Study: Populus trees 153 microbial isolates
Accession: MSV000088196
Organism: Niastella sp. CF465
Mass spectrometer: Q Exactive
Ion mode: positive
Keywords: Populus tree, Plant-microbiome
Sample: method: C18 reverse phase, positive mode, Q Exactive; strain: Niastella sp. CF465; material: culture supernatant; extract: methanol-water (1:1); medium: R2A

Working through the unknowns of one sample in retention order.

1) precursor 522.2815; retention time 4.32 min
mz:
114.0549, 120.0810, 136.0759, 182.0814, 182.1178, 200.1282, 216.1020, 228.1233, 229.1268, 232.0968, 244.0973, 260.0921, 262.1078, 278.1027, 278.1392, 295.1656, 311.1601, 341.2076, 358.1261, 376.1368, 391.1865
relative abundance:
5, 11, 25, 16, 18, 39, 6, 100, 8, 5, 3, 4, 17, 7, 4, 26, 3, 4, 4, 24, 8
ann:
C5H8NO2+, -, C8H10NO+, C9H12NO3+, C10H16NO2+, C10H18NO3+, C13H14NO2+, C11H18NO4+, -, C13H14NO3+, -, -, C14H16NO4+, C14H16NO5+, -, C15H23N2O4+, -, -, C14H20N3O8+, -, C20H27N2O6+
Result: Ion C26H40N3O8+, likely [M+H]+ of C26H39N3O8; structure open. (p = 0.89)

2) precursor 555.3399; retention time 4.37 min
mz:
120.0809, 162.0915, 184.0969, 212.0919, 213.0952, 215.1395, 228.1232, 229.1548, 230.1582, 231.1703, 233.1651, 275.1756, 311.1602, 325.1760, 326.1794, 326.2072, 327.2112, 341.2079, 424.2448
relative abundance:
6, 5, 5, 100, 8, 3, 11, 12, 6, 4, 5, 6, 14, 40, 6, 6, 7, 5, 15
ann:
-, C10H12NO+, C9H14NO3+, C10H14NO4+, -, -, C11H18NO4+, C11H21N2O3+, -, -, C14H21N2O+, C16H23N2O2+, C15H23N2O5+, C16H25N2O5+, -, C16H28N3O4+, -, C17H29N2O5+, C21H34N3O6+
Result: Ion C27H47N4O8+, likely [M+H]+ of C27H46N4O8; structure open. This scan alone may not settle the call. (p = 0.74)

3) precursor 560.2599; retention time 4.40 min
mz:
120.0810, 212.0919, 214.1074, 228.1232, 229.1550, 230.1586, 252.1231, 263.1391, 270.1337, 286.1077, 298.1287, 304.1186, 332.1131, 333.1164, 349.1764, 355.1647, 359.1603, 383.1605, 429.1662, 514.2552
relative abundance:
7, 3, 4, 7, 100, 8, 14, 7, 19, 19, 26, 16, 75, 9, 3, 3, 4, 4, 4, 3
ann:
-, -, -, C11H18NO4+, C11H21N2O3+, -, C13H18NO4+, C14H19N2O3+, C13H20NO5+, C16H16NO4+, C14H20NO6+, C16H18NO5+, C17H18NO6+, -, -, -, -, -, -, -
Result: Ion C28H38N3O9+, likely [M+H]+ of C28H37N3O9; structure open. Class: Carboxylic acids and derivatives. (p = 0.90)

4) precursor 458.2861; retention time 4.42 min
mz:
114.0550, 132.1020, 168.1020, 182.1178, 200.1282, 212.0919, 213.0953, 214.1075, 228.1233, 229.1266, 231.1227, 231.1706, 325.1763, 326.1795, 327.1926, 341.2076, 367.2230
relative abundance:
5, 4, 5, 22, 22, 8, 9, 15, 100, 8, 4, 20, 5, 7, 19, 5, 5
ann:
C5H8NO2+, -, C9H14NO2+, C10H16NO2+, C10H18NO3+, C10H14NO4+, -, C10H16NO4+, C11H18NO4+, -, -, C11H23N2O3+, C16H25N2O5+, -, C16H27N2O5+, C17H29N2O5+, C19H31N2O5+ loss of C3H9NO2
Result: Ion C22H40N3O7+, likely [M+H]+ of C22H39N3O7; structure open. Class: Carboxylic acids and derivatives. (p = 0.88)

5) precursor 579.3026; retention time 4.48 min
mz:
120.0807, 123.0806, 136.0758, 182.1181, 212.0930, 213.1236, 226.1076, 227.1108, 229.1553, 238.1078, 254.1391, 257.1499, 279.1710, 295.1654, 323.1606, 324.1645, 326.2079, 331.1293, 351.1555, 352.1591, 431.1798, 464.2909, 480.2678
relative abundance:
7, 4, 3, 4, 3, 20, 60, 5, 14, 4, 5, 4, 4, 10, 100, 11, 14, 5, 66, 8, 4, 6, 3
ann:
-, -, -, -, -, C10H17N2O3+, C11H16NO4+, -, C11H21N2O3+, C12H16NO4+, C13H20NO4+, C12H21N2O4+, -, C15H23N2O4+, C16H23N2O5+, -, C16H28N3O4+, C17H19N2O5+, C17H23N2O6+, -, -, -, -
Result: Ion C28H43N4O9+, likely [M+H]+ of C28H42N4O9; structure open. (p = 0.76)

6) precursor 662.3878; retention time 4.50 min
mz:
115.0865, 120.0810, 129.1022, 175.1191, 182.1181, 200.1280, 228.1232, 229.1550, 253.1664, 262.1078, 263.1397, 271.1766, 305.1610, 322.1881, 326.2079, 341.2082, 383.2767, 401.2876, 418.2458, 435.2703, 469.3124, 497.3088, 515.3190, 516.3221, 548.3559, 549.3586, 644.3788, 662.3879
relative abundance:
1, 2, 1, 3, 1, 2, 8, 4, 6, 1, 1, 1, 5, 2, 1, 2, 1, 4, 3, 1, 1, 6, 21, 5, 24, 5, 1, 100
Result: No annotation.

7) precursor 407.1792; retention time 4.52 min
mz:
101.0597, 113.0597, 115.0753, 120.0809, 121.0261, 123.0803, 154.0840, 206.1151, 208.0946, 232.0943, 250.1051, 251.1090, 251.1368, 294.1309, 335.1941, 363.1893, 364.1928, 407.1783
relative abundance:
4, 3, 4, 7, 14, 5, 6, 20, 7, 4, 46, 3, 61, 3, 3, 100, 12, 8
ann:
-, -, C6H11O2+, -, C5H6NaO2+, C8H11O+, C6H13NNaO2+, C10H17NNaO2+, C9H15NNaO3+, C11H15NNaO3+, C11H17NNaO4+, -, C11H20N2NaO3+, -, -, C17H28N2NaO5+ loss of CO2, -, C18H28N2NaO7+ (precursor)
Result: Ion C18H28N2NaO7+, likely [M+Na]+ of C18H28N2O7; structure open. (p = 0.84)

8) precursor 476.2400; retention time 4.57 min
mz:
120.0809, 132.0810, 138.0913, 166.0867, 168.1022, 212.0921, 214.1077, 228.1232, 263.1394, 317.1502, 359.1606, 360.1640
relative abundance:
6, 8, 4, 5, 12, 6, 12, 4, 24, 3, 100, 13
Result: By mass alone: 132.0810 C9H10N+. Candidate ion formulas, none certain: C24H34N3O7+ (90% of fragment height).

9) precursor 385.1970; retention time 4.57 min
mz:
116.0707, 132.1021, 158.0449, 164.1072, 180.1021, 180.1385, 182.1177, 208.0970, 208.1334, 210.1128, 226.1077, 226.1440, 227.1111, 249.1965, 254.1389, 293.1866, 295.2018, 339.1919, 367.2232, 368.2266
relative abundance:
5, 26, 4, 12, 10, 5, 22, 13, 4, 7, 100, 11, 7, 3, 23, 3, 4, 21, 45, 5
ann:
C5H10NO2+, C6H14NO2+, C6H8NO4+, C10H14NO+, C10H14NO2+, C11H18NO+, C10H16NO2+, C11H14NO3+, -, C11H16NO3+, C11H16NO4+, C12H20NO3+, -, -, C13H20NO4+, -, C16H27N2O3+ loss of C2H2O4, C17H27N2O5+ loss of CH2O2, -, -
Result: Ion C18H29N2O7+, likely [M+H]+ of C18H28N2O7; structure open. Class: Carboxylic acids and derivatives. (p = 0.86)

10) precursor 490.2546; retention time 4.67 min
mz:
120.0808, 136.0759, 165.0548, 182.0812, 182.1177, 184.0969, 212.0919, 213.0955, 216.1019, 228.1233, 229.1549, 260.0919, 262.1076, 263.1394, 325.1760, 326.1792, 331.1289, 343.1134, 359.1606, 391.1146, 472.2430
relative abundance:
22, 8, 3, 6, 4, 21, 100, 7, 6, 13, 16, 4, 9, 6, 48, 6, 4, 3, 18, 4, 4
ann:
-, C8H10NO+, -, C9H12NO3+, -, C9H14NO3+, C10H14NO4+, -, C13H14NO2+, C11H18NO4+, C11H21N2O3+, C14H14NO4+, C14H16NO4+, C14H19N2O3+, C16H25N2O5+, -, -, -, C19H23N2O5+, -, C25H34N3O6+ loss of H2O
Result: Ion C25H36N3O7+, likely [M+H]+ of C25H35N3O7; structure open. (p = 0.89)

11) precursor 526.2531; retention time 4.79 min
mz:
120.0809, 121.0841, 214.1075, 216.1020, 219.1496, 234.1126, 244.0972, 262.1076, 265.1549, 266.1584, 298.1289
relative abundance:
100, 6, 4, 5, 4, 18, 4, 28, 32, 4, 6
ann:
-, -, -, C13H14NO2+, C13H19N2O+, C13H16NO3+, C14H14NO3+, C14H16NO4+, C14H21N2O3+, -, C14H20NO6+
Result: Ion C28H36N3O7+, likely [M+H]+ of C28H35N3O7; structure open. Class: Carboxylic acids and derivatives. (p = 0.79).
Candidates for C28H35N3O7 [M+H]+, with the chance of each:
- CC(C)C(NC(=O)C(Cc1ccccc1)NC(=O)C(Cc1ccccc1)NC(=O)CCCC(=O)O)C(=O)O (in silico), p=0.10
- other, p=0.90

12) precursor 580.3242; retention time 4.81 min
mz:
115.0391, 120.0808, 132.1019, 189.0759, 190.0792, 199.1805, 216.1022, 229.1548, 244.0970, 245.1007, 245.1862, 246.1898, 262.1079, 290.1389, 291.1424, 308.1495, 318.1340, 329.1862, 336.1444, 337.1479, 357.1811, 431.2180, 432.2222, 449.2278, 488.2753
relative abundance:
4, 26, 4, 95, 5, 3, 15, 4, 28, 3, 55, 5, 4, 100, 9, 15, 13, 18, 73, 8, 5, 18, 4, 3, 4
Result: Candidate ion formulas, none certain: C29H46N3O9+ (95% of fragment height).

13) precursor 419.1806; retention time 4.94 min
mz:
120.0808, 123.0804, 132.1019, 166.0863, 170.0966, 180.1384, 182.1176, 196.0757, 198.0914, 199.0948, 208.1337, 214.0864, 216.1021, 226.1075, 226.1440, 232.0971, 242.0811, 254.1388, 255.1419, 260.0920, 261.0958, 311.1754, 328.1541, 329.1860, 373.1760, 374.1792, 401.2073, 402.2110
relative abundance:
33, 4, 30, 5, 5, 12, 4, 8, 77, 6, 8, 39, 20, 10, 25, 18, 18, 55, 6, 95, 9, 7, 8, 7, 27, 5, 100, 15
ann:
-, C8H11O+, C6H14NO2+, C9H12NO2+, C12H12N+, C11H18NO+, -, C13H10NO+, C13H12NO+, -, C12H18NO2+, C13H12NO2+, C13H14NO2+, C11H16NO4+, C12H20NO3+, C13H14NO3+, C14H12NO3+, C13H20NO4+, -, C14H14NO4+, -, C19H23N2O2+, C19H22NO4+ loss of C2H5NO3, C19H25N2O3+ loss of C2H2O4, C20H25N2O5+ loss of CH2O2, -, -, -
Result: Ion C21H27N2O7+, likely [M+H]+ of C21H26N2O7; structure open. Class: Carboxylic acids and derivatives. (p = 0.87)

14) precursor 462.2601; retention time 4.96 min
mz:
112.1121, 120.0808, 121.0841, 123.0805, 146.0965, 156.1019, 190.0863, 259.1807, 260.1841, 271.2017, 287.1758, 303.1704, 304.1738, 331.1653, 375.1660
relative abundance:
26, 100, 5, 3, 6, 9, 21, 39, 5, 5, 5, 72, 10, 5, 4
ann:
C7H14N+, -, -, -, C10H12N+, C8H14NO2+, C11H12NO2+, C16H23N2O+, -, C14H27N2O3+, C17H23N2O2+, C17H23N2O3+, -, C18H23N2O4+, -
Result: Ion C24H36N3O6+, likely [M+H]+ of C24H35N3O6; structure open. Class: Carboxylic acids and derivatives. (p = 0.87)

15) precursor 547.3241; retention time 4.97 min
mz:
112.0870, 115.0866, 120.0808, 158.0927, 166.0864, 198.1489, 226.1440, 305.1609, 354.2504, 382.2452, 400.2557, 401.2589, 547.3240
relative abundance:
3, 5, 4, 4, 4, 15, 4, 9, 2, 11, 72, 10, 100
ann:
C5H10N3+, C5H11N2O+, -, C6H12N3O2+, C9H12NO2+, C11H20NO2+, C12H20NO3+, C15H21N4O3+, -, C18H32N5O4+, C18H34N5O5+, -, C27H43N6O6+ (precursor)
Result: Ion C27H43N6O6+, likely [M+H]+ of C27H42N6O6; structure open. (p = 0.80)

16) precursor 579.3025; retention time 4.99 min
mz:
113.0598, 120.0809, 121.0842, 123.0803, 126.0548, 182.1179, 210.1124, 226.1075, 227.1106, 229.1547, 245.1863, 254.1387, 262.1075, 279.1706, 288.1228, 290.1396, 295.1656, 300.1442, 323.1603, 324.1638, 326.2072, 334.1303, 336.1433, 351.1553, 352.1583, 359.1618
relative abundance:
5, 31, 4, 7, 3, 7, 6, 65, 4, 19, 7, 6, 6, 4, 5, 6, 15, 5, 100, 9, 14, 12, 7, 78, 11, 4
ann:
C6H9O2+, -, -, C8H11O+, -, C10H16NO2+, C11H16NO3+, C11H16NO4+, -, C11H21N2O3+, C12H25N2O3+, C13H20NO4+, C14H16NO4+, -, C16H18NO4+, C16H20NO4+, C15H23N2O4+, C14H22NO6+, C16H23N2O5+, -, C16H28N3O4+, -, -, C17H23N2O6+, -, -
Result: Ion C28H43N4O9+, likely [M+H]+ of C28H42N4O9; structure open. (p = 0.76)

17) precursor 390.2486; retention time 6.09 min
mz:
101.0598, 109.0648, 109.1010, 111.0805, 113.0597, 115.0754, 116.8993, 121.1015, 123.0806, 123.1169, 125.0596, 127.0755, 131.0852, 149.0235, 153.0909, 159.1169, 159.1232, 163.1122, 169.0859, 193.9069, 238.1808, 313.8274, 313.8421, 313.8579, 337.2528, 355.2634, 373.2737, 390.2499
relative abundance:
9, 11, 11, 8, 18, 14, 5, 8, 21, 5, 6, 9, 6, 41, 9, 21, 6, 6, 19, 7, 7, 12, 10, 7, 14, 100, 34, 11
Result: Tentative composition C19H36NO7+. This scan alone may not settle the call. Much of the strong signal is not assigned to this ion.

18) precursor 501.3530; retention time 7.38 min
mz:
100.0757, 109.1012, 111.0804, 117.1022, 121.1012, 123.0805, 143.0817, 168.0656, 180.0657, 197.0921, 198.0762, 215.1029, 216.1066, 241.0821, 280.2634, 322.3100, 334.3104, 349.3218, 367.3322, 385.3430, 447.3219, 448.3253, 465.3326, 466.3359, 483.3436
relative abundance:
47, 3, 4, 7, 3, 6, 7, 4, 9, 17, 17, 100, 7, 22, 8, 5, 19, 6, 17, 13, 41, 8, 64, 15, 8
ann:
C5H10NO+, -, C7H11O+, C5H13N2O+, -, C8H11O+, C6H11N2O2+, -, C9H10NO3+, C9H13N2O3+, C9H12NO4+, C9H15N2O4+, -, C10H13N2O5+, C18H34NO+, C21H40NO+, C22H40NO+, C22H41N2O+, C22H43N2O2+, C22H45N2O3+, C26H43N2O4+ loss of 3 H2O, -, C26H45N2O5+ loss of 2 H2O, -, C26H47N2O6+ loss of H2O
Result: Ion C26H49N2O7+, likely [M+H]+ of C26H48N2O7; structure open. (p = 0.87)

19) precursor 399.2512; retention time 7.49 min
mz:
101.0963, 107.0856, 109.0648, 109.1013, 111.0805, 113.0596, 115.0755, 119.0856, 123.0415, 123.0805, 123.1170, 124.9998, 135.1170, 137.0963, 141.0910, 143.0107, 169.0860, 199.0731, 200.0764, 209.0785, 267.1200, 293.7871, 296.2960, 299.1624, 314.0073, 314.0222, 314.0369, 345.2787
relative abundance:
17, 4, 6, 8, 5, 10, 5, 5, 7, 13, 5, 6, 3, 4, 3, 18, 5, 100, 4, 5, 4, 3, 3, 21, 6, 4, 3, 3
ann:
C6H13O+, -, C7H9O+, C8H13+, C7H11O+, C6H9O2+, C6H11O2+, C9H11+, -, C8H11O+, C9H15+, C2H6O4P+, -, -, -, C2H8O5P+, C9H13O3+, C6H16O5P+, -, -, -, -, -, C12H28O6P+, -, -, -, -
Result: Likely Tri(butoxyethyl)phosphate, CCCCOCCOP(=O)(OCCOCCCC)OCCOCCCC (C18H39O7P, [M+H]+). Class: Organic phosphoric acids and derivatives. (p = 0.90).
Candidates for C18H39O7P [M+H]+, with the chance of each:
- Tri(butoxyethyl)phosphate, CCCCOCCOP(=O)(OCCOCCCC)OCCOCCCC, p=0.90
- other, p=0.10
